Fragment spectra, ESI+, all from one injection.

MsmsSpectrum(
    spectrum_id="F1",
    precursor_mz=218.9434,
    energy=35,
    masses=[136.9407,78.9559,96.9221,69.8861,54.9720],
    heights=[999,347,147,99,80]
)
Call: Reads as inorganic or metal-containing ion. Retention 7.3 min.

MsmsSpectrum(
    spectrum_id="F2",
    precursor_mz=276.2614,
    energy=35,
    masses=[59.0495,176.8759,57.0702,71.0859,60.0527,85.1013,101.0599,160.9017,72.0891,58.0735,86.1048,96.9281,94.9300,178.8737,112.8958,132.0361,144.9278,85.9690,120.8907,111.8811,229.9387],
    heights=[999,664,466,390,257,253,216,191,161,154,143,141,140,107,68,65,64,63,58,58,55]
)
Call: Likely formula C16H34O3 ([M+H]+, ion C16H35O3+). What was isolated is the M+1 isotope of that ion. Retention 7.2 min.

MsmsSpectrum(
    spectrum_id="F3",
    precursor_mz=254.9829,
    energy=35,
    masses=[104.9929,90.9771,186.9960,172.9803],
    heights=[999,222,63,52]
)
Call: Reads as salt cluster ion (C5H7O6Na4+). Retention 7.3 min.

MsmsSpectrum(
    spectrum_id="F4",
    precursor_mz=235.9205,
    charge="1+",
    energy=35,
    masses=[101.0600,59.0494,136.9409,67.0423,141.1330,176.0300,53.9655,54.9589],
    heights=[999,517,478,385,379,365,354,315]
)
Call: Reads as inorganic or metal-containing ion. This scan alone may not settle the call. Retention 7.2 min.

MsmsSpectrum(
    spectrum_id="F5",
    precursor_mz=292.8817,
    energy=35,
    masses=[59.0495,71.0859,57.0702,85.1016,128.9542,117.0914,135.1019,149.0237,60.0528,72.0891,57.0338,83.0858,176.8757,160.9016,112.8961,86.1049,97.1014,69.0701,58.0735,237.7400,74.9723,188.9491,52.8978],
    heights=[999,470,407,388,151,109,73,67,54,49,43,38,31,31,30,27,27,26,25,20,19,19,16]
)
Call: No confident formula. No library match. The spectrum may be mixed. Retention 7.2 min.

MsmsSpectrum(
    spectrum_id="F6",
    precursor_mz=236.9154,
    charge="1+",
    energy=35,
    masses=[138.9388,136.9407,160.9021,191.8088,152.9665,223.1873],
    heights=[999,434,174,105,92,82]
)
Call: Reads as inorganic or metal-containing ion. Retention 7.2 min.

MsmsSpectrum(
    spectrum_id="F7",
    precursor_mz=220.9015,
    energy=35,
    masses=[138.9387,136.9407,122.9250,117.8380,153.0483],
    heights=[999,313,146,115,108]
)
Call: Reads as salt cluster ion (CH4O6PK2+). This scan alone may not settle the call. The spectrum may be mixed. Retention 7.2 min.

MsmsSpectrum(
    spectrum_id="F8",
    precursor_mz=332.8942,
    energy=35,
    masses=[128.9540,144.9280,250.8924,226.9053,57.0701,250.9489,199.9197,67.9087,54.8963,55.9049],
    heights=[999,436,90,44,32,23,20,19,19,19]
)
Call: Reads as inorganic or metal-containing ion. The spectrum may be mixed. Retention 7.3 min.

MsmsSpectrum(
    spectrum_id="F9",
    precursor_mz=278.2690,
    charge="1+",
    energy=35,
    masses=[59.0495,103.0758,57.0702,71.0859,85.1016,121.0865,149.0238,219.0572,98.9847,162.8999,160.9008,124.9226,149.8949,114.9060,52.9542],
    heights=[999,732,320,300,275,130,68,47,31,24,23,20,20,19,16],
    assignment=["C3H7O+","C5H11O2+","C4H9+","C5H11+","C6H13+","C5H13O3+","","","","","","","","",""]
)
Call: Tentatively 1-[2-(2-methoxyethoxy)ethoxy]decane, CCCCCCCCCCOCCOCCOC or a related isomer (C15H32O3, [M+NH4]+). Likely class: Organooxygen compounds. Retention 7.2 min.
Ranked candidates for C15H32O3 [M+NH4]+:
1-[2-(2-methoxyethoxy)ethoxy]decane, CCCCCCCCCCOCCOCCOC: 52%
2-(1-decoxypropan-2-yloxy)ethanol, CCCCCCCCCCOCC(C)OCCO: 4%
not listed: 44%

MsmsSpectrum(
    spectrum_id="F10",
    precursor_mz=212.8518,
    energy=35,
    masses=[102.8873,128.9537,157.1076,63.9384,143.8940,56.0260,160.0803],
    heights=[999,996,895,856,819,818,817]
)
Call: Reads as inorganic or metal-containing ion. This scan alone may not settle the call. Retention 7.2 min.

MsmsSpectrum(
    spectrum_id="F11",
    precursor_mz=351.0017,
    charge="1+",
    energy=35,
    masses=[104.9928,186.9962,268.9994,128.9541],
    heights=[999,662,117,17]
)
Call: Reads as salt cluster ion (C8H12O8Na5+). Retention 7.3 min.

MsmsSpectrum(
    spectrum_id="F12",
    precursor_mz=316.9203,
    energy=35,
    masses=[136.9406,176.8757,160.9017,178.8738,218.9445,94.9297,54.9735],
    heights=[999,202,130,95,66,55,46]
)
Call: Reads as inorganic or metal-containing ion. Retention 7.2 min.

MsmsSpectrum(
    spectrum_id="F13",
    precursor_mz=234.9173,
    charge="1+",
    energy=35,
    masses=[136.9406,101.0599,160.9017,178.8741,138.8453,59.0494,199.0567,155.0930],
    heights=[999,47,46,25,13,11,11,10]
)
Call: Reads as inorganic or metal-containing ion. Retention 7.2 min.

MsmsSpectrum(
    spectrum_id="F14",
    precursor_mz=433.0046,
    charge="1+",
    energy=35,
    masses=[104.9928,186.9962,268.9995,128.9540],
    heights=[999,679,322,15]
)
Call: Reads as salt cluster ion (C10H15O10Na6+). Retention 7.3 min.

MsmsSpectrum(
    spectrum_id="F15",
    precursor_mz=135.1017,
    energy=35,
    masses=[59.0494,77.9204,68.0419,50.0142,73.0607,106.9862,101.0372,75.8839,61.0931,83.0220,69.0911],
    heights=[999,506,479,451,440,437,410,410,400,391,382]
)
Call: Likely formula C6H14O3 ([M+H]+, ion C6H15O3+). Some main peaks are unassigned, so the spectrum may be mixed. Retention 7.3 min.

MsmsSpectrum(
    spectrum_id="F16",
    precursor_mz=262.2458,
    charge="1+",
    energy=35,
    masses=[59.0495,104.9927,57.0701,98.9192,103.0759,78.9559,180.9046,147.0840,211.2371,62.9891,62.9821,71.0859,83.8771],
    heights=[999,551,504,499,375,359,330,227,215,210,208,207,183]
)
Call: The ion is C15H33O3+. What was isolated is the M+1 isotope of that ion. Retention 7.3 min.

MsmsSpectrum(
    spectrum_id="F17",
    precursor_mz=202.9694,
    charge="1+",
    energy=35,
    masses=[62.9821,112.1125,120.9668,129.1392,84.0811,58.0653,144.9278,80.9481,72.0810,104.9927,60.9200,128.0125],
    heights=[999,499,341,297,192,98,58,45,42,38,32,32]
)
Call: Reads as salt cluster ion (C4H6O4Na2K+). Retention 7.3 min.

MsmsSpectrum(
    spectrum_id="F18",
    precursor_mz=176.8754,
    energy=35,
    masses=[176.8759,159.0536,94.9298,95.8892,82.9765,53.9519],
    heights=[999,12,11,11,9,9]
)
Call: Reads as inorganic or metal-containing ion. Retention 7.2 min.

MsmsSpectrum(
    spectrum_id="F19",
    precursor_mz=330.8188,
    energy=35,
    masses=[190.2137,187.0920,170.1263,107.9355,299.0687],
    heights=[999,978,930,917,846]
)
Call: Reads as inorganic or metal-containing ion. This scan alone may not settle the call. Retention 7.2 min.

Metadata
Sample origin: Vibrio cholerae
MS platform: Thermo Fusion Orbitrap
This injection: method: hilic pos; strain: N16961 background; material: bacterial cells
Title: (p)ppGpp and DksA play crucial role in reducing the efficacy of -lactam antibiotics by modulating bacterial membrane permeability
